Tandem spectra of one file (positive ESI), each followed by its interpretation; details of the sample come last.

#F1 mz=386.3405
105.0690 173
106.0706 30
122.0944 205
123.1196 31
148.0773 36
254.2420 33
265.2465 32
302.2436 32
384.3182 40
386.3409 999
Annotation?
C26H44NO+; most likely C26H43NO as [M+H]+. No structure assigned. Retention 11.0 min.

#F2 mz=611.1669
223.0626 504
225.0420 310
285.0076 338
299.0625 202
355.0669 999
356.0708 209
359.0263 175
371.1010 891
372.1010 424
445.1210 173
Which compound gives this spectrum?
Reads as siloxane background ion. Retention 11.1 min.

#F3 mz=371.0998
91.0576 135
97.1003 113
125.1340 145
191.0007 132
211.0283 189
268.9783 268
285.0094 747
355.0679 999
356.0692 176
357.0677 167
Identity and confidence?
By mass alone: 97.1003 C7H13+. Retention 11.1 min.

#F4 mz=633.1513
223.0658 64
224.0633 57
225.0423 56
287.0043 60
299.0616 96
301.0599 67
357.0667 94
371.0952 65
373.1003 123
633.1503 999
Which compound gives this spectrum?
No annotation. Retention 11.1 min.

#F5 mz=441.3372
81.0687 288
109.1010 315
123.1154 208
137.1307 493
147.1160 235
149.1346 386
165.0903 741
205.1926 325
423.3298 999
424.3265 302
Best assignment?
By mass alone: 147.1160 C11H15+, 109.1010 C8H13+. Retention 11.1 min.

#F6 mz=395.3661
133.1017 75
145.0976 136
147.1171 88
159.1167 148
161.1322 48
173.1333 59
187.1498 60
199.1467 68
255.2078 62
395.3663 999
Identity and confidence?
Best ion formula, uncertain: C29H47+. Retention 11.2 min.

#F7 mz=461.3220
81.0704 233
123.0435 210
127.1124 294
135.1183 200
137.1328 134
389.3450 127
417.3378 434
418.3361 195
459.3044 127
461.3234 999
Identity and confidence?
By mass alone: 123.0435 C7H7O2+. Retention 11.4 min.

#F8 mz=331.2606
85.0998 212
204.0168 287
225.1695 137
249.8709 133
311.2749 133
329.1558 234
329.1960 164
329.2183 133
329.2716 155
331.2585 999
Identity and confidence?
The ion is C20H36NaO2+. This ion alone may not settle the call. Much of the strong signal is not assigned to this ion. Retention 11.5 min.

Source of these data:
Organism or sample type: Mus musculus
Instrument: maXis
Preparation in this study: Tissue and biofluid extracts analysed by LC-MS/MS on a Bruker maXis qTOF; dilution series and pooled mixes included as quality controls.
Run details: treatment: saline, Streptococcus; material: feces
Dataset: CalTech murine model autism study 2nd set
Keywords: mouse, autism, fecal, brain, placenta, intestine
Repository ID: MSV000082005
